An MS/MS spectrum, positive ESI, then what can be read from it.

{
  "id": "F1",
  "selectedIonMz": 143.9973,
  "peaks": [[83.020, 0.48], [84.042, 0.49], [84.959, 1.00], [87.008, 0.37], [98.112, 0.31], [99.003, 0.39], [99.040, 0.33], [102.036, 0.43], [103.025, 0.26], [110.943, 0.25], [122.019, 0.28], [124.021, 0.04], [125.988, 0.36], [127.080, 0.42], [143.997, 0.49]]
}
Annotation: Losses from the precursor: H2O to 125.988. No formula scored well. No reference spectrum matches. RT 1.9 min.

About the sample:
MS platform: maXis
Study design: Skin swabs from Hadza people and from chimpanzees, plus environmental items such as repellents, were profiled by untargeted LC-MS/MS. The design compares skin of different body sites and species against control blanks.
Method: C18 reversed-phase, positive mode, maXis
Run type: blank
Data set: Skin of the Hadza - C18-LC-MS/MS Positive Polarity
